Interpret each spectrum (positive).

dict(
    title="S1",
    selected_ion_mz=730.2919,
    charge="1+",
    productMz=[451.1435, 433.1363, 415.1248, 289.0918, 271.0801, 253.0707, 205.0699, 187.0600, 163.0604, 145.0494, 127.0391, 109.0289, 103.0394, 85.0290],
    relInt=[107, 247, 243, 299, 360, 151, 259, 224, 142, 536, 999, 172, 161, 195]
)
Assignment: Likely formula C33H44O17 ([M+NH4]+, ion C33H48NO17+). (p = 0.83). RT = 285 s.
Annotated peaks: 85.0290 = C4H5O2+; 103.0394 = C4H7O3+; 109.0289 = C6H5O2+; 127.0391 = C6H7O3+; 145.0494 = C6H9O4+; 163.0604 = C6H11O5+; 187.0600 = C8H11O5+; 205.0699 = C8H13O6+; 253.0707 = C12H13O6+; 271.0801 = C12H15O7+; 289.0918 = C12H17O8+; 415.1248 = C18H23O11+; 433.1363 = C18H25O12+; 451.1435 = C18H27O13+

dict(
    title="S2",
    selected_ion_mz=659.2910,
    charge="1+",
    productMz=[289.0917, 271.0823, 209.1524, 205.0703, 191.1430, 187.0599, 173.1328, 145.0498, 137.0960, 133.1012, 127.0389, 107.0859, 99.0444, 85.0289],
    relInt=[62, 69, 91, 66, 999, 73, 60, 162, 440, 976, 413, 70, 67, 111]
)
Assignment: Likely formula C31H46O15 ([M+H]+, ion C31H47O15+). (p = 0.85). RT = 277 s.
Annotated peaks: 85.0289 = C4H5O2+; 99.0444 = C5H7O2+; 107.0859 = C8H11+; 127.0389 = C6H7O3+; 133.1012 = C10H13+; 137.0960 = C9H13O+; 145.0498 = C6H9O4+; 173.1328 = C13H17+; 187.0599 = C8H11O5+; 191.1430 = C13H19O+; 205.0703 = C8H13O6+; 271.0823 = C12H15O7+; 289.0917 = C12H17O8+

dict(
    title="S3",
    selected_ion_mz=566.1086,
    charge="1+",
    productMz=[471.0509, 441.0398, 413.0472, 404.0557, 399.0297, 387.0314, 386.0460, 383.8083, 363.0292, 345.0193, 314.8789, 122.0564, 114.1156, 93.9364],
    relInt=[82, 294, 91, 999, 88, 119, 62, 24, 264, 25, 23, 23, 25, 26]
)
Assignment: Formula candidates: C31H20NO10+ (71% of fragment height). Mass differences fit C6H10O5 to 404.0557, C8H13NO5 to 363.0292. RT = 109 s

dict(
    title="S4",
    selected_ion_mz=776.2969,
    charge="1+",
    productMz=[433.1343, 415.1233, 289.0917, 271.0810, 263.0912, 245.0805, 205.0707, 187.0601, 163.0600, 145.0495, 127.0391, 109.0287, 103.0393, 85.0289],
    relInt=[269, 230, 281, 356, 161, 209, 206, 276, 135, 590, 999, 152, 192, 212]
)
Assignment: Likely formula C34H46O19 ([M+NH4]+, ion C34H50NO19+). (p = 0.83). RT = 246 s.
Annotated peaks: 85.0289 = C4H5O2+; 103.0393 = C4H7O3+; 109.0287 = C6H5O2+; 127.0391 = C6H7O3+; 145.0495 = C6H9O4+; 163.0600 = C6H11O5+; 187.0601 = C8H11O5+; 205.0707 = C8H13O6+; 245.0805 = C14H13O4+; 263.0912 = C14H15O5+; 271.0810 = C12H15O7+; 289.0917 = C12H17O8+; 415.1233 = C18H23O11+; 433.1343 = C18H25O12+

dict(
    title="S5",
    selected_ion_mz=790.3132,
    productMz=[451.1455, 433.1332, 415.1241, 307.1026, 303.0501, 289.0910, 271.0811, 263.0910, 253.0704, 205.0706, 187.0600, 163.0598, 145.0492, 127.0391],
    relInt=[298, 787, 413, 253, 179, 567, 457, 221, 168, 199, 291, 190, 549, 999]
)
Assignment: Ion formula probably C35H52NO19+. (p = 0.87). RT = 264 s.
Annotated peaks: 127.0391 = C6H7O3+; 145.0492 = C6H9O4+; 163.0598 = C6H11O5+; 187.0600 = C8H11O5+; 205.0706 = C8H13O6+; 253.0704 = C12H13O6+; 263.0910 = C14H15O5+; 271.0811 = C12H15O7+; 289.0910 = C12H17O8+; 303.0501 = C15H11O7+; 307.1026 = C12H19O9+; 415.1241 = C18H23O11+; 433.1332 = C18H25O12+; 451.1455 = C18H27O13+

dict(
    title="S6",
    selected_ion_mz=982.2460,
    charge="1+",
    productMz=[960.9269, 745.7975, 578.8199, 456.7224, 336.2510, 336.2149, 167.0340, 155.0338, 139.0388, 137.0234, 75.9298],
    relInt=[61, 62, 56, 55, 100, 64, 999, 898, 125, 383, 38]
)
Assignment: Ion formula probably C42H48NO26+. A better scan would help confirm this. (p = 0.71). RT = 233 s.
Annotated peaks: 137.0234 = C7H5O3+; 139.0388 = C7H7O3+; 155.0338 = C7H7O4+; 167.0340 = C8H7O4+

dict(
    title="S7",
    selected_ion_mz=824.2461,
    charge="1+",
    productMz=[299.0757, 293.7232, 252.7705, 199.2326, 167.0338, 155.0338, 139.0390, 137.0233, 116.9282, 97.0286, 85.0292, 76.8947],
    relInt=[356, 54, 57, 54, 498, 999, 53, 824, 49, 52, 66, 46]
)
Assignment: Likely formula C33H42O23 ([M+NH4]+, ion C33H46NO23+). (p = 0.84). RT = 118 s.
Annotated peaks: 85.0292 = C4H5O2+; 97.0286 = C5H5O2+; 137.0233 = C7H5O3+; 139.0390 = C7H7O3+; 155.0338 = C7H7O4+; 167.0338 = C8H7O4+; 299.0757 = C13H15O8+

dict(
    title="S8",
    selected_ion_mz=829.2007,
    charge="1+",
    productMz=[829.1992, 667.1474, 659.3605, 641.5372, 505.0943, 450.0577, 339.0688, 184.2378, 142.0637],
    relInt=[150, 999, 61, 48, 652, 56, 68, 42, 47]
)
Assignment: Ion formula probably C33H42NaO23+. (p = 0.83). RT = 201 s.
Annotated peaks: 339.0688 = C13H16NaO9+; 505.0943 = C21H22NaO13+; 667.1474 = C27H32NaO18+; 829.1992 = C33H42NaO23+ (precursor)

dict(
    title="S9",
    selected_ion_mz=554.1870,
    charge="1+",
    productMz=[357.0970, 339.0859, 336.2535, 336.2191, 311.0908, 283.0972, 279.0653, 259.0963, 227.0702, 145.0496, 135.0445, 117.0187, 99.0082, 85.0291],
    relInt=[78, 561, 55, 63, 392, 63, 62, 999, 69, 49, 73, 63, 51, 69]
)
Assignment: Ion formula probably C25H32NO13+. (p = 0.68). RT = 213 s.
Annotated peaks: 85.0291 = C4H5O2+; 99.0082 = C4H3O3+; 117.0187 = C4H5O4+; 135.0445 = C8H7O2+; 145.0496 = C6H9O4+; 227.0702 = C14H11O3+; 259.0963 = C15H15O4+; 279.0653 = C17H11O4+; 283.0972 = C17H15O4+; 311.0908 = C18H15O5+; 357.0970 = C19H17O7+

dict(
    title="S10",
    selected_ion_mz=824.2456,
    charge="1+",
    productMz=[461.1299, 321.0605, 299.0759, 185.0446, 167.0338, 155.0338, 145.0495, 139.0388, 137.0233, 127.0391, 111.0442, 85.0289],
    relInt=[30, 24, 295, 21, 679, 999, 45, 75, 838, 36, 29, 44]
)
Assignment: Likely formula C33H42O23 ([M+NH4]+, ion C33H46NO23+). (p = 0.84). RT = 202 s.
Annotated peaks: 85.0289 = C4H5O2+; 137.0233 = C7H5O3+; 139.0388 = C7H7O3+; 145.0495 = C6H9O4+; 155.0338 = C7H7O4+; 167.0338 = C8H7O4+; 299.0759 = C13H15O8+

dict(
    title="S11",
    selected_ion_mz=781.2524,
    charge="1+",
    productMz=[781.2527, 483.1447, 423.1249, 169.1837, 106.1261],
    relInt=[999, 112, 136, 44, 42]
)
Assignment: Ion formula probably C34H46NaO19+. This ion alone may not settle the call. RT = 247 s

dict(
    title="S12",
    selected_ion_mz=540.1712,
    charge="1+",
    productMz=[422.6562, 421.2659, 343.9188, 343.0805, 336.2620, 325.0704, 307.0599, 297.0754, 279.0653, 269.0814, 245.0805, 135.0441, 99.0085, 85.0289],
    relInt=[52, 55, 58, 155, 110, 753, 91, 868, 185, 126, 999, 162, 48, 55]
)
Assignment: Likely formula C24H26O13 ([M+NH4]+, ion C24H30NO13+). (p = 0.89). RT = 185 s.
Annotated peaks: 85.0289 = C4H5O2+; 99.0085 = C4H3O3+; 135.0441 = C8H7O2+; 245.0805 = C14H13O4+; 269.0814 = C16H13O4+; 279.0653 = C17H11O4+; 297.0754 = C17H13O5+; 343.0805 = C18H15O7+

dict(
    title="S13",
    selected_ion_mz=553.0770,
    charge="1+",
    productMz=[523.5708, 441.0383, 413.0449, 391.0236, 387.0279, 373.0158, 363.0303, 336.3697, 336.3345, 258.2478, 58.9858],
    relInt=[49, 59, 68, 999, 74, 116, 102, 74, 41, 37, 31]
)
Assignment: Formula candidates: C28H18NaO11+ (70% of fragment height). Mass differences fit C6H10O5 to 391.0236, C6H12O6 to 373.0158. RT = 109 s

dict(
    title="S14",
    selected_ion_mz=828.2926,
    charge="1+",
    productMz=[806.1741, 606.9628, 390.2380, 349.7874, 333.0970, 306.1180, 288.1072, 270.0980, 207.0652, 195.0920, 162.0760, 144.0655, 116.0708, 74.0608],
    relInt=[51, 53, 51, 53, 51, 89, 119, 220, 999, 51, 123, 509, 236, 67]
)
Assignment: Ion formula probably C37H50NO20+. (p = 0.73). RT = 281 s.
Annotated peaks: 162.0760 = C6H12NO4+; 207.0652 = C11H11O4+; 270.0980 = C12H16NO6+; 288.1072 = C12H18NO7+; 306.1180 = C12H20NO8+; 333.0970 = C17H17O7+

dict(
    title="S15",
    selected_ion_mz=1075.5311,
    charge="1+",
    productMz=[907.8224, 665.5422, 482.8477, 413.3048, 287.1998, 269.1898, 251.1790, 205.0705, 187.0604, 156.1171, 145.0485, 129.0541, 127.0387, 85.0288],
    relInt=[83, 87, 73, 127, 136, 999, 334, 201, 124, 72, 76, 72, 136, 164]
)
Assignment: Likely formula C52H82O23 ([M+H]+, ion C52H83O23+). (p = 0.84). RT = 286 s.
Annotated peaks: 85.0288 = C4H5O2+; 127.0387 = C6H7O3+; 129.0541 = C6H9O3+; 187.0604 = C8H11O5+; 205.0705 = C8H13O6+; 251.1790 = C19H23+; 269.1898 = C19H25O+; 287.1998 = C19H27O2+; 413.3048 = C27H41O3+

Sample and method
Organism: Canistrum seidelianum
Instrument: Orbitrap Fusion
This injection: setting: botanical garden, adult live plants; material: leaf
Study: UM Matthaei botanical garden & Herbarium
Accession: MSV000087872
